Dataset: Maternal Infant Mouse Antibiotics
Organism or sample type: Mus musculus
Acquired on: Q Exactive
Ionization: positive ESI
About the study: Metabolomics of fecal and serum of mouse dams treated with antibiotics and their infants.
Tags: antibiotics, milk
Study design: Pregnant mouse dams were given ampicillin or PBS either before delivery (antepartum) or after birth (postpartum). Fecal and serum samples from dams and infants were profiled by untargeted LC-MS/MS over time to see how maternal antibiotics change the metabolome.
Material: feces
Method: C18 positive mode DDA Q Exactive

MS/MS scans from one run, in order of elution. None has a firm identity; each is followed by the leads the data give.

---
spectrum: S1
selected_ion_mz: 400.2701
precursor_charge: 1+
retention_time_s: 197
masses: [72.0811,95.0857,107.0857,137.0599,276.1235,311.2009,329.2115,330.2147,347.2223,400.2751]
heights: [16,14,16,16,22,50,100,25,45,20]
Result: C21H38NO6+; most likely C21H34O6 as [M+NH4]+. No structure assigned. (p = 0.82).
Fragment ions: 95.0857 C7H11+ | 107.0857 C8H11+ | 137.0599 C8H9O2+ | 311.2009 C21H27O2+ (loss of H11NO4) | 329.2115 C21H29O3+ (loss of H9NO3) | 347.2223 C21H31O4+ (loss of 2 H2O + NH3)

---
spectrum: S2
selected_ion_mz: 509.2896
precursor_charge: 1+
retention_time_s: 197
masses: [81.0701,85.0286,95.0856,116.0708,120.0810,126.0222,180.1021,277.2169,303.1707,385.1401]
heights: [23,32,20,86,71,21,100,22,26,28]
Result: C23H45N2O8S+; most likely C23H44N2O8S as [M+H]+. No structure assigned. A better scan would help confirm this. (p = 0.71).
Fragment ions: 81.0701 C6H9+ | 85.0286 C4H5O2+ | 95.0856 C7H11+ | 116.0708 C5H10NO2+ | 120.0810 C8H10N+ | 126.0222 C2H8NO3S+ | 180.1021 C10H14NO2+ | 277.2169 C18H29O2+
Possible structures for C23H44N2O8S [M+H]+ (probability): C[N+](C)(C)CC(CC(=O)[O-])OC(=O)CCCCCCCCCCCCC(=O)NCCS(=O)(=O)O (in silico) (12%) | other (88%)

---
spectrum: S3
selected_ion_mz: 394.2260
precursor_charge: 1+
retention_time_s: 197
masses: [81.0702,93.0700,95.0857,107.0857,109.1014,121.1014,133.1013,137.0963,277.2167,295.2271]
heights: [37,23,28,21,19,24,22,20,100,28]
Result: Best ion formula, uncertain: C18H36NO6S+. (p = 0.50).
Fragment ions: 81.0702 C6H9+ | 93.0700 C7H9+ | 95.0857 C7H11+ | 107.0857 C8H11+ | 109.1014 C8H13+ | 133.1013 C10H13+ | 137.0963 C9H13O+ | 295.2271 C18H31O3+ (loss of H5NO3S)

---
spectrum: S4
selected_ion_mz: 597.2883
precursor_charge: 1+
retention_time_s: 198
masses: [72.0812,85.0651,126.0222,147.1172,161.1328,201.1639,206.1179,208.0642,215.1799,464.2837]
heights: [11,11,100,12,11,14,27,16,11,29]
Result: Likely Taurochenodeoxycholic acid 3-sulfate, CC(CCC(=O)NCCS(=O)(=O)O)C1CCC2C3C(O)CC4CC(OS(=O)(=O)O)CCC4(C)C3CCC12C or a close isomer (C26H45NO9S2, [M+NH4]+). (p = 0.74).
Fragment ions: 72.0812 C4H10N+ | 85.0651 C5H9O+ | 126.0222 C2H8NO3S+ | 147.1172 C11H15+ | 161.1328 C12H17+ | 201.1639 C15H21+ | 206.1179 C12H16NO2+ | 208.0642 C7H14NO4S+ | 215.1799 C16H23+
Possible structures for C26H45NO9S2 [M+NH4]+ (probability): Taurochenodeoxycholic acid 3-sulfate, CC(CCC(=O)NCCS(=O)(=O)O)C1CCC2C3C(O)CC4CC(OS(=O)(=O)O)CCC4(C)C3CCC12C (37%) | Taurochenodeoxycholic acid 7-sulfate, CC(CCC(=O)NCCS(=O)(=O)O)C1CCC2C3C(OS(=O)(=O)O)CC4CC(O)CCC4(C)C3CCC12C (13%) | taurodeoxycholic acid 3-sulfate, CC(CCC(=O)NCCS(=O)(=O)O)C1CCC2C3CCC4CC(OS(=O)(=O)O)CCC4(C)C3CC(O)C12C (5%) | other (45%)

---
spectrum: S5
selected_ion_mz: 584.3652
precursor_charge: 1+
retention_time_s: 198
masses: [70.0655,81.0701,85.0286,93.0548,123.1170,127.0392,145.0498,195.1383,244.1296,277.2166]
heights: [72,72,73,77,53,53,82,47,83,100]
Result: Best ion formula, uncertain: C27H54NO12+. (p = 0.78).
Fragment ions: 81.0701 C6H9+ | 85.0286 C4H5O2+ | 93.0548 C3H9O3+ | 123.1170 C9H15+ | 127.0392 C6H7O3+ | 145.0498 C6H9O4+ | 195.1383 C12H19O2+ | 277.2166 C18H29O2+

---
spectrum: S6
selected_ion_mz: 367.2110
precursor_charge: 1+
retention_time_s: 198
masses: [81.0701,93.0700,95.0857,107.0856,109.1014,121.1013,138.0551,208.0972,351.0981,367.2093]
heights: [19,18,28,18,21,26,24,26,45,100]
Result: Small ions: 138.0551 C7H8NO2+, 109.1014 C8H13+, 107.0856 C8H11+, 95.0857 C7H11+, 93.0700 C7H9+, 81.0701 C6H9+.

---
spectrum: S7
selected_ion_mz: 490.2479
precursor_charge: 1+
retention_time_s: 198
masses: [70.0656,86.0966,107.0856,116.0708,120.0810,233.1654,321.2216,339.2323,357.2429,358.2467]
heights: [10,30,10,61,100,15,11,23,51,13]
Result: Best ion formula, uncertain: C23H40NO8S+. This ion alone may not settle the call. (p = 0.53).
Fragment ions: 70.0656 C4H8N+ | 86.0966 C5H12N+ | 107.0856 C8H11+ | 116.0708 C5H10NO2+ | 120.0810 C8H10N+

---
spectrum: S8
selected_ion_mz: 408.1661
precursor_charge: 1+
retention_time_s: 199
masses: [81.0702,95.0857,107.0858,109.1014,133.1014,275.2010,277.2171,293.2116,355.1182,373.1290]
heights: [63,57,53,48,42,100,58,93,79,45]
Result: Best ion formula, uncertain: C20H26NO8+. A better scan would help confirm this. (p = 0.82).
Fragment ions: 81.0702 C6H9+ | 95.0857 C7H11+ | 107.0858 C8H11+ | 109.1014 C8H13+ | 133.1014 C10H13+ | 355.1182 C20H19O6+ (loss of 2 H2O + NH3) | 373.1290 C20H21O7+ (loss of H2O + NH3)

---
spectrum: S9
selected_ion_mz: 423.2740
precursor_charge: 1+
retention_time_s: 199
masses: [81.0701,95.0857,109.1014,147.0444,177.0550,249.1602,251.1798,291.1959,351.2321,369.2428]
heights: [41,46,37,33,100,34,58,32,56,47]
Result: Best ion formula, uncertain: C24H39O6+. (p = 0.59).
Fragment ions: 81.0701 C6H9+ | 95.0857 C7H11+ | 109.1014 C8H13+ | 147.0444 C9H7O2+ | 177.0550 C10H9O3+ | 291.1959 C18H27O3+ | 351.2321 C24H31O2+ (loss of H8O4) | 369.2428 C24H33O3+ (loss of 3 H2O)
Possible structures for C24H38O6 [M+H]+ (probability): CC(C=CC(=O)O)C1CCC2C3C(O)C(O)C4CC(O)CCC4(C)C3CC(O)C12C (22%) | other (78%)

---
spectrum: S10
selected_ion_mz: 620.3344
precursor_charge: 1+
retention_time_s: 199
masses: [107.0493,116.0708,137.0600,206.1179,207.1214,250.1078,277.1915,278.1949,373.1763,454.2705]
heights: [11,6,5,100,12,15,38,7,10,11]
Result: Best ion formula, uncertain: C35H46N3O7+. A better scan would help confirm this. (p = 0.71).
Fragment ions: 107.0493 C7H7O+ | 116.0708 C5H10NO2+ | 137.0600 C8H9O2+ | 206.1179 C12H16NO2+ | 250.1078 C13H16NO4+ | 277.1915 C16H25N2O2+ | 373.1763 C20H25N2O5+ | 454.2705 C26H36N3O4+

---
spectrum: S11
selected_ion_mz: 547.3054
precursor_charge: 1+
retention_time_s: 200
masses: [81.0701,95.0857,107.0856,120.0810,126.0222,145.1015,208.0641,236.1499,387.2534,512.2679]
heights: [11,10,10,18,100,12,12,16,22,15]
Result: C26H47N2O8S+; most likely C26H43NO8S as [M+NH4]+. No structure assigned. (p = 0.84).
Fragment ions: 81.0701 C6H9+ | 95.0857 C7H11+ | 107.0856 C8H11+ | 120.0810 C8H10N+ | 126.0222 C2H8NO3S+ | 145.1015 C11H13+ | 208.0641 C7H14NO4S+ | 236.1499 C10H22NO5+ | 387.2534 C24H35O4+ | 512.2679 C26H42NO7S+ (loss of H2O + NH3)

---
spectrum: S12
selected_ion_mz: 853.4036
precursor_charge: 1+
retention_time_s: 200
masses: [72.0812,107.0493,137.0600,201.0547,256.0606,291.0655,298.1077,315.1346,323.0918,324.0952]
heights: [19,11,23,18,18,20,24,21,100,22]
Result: Small ions: 137.0600 C8H9O2+, 107.0493 C7H7O+, 72.0812 C4H10N+.

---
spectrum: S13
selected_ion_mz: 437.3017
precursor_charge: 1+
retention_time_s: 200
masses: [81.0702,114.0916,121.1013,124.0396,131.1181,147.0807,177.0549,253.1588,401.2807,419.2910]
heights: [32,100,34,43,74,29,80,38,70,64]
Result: Neutral losses: H2O to 419.2910, 2 H2O to 401.2807. Small ions: 131.1181 C6H15N2O+, 124.0396 C6H6NO2+, 114.0916 C6H12NO+, 81.0702 C6H9+.

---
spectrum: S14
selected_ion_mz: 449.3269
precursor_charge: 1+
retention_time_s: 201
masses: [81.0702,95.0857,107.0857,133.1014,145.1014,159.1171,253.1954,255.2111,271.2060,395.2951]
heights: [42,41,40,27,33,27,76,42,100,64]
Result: Neutral losses: 3 H2O to 395.2951. Small ions: 159.1171 C12H15+, 145.1014 C11H13+, 133.1014 C10H13+, 107.0857 C8H11+, 95.0857 C7H11+, 81.0702 C6H9+.

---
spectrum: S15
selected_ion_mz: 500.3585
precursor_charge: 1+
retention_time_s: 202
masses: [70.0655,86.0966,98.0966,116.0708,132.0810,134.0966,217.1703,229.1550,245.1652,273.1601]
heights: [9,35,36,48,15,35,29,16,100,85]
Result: Ion formula C27H50NO7+; adduct and structure open. A better scan would help confirm this. Much of the strong signal is not assigned to this ion.
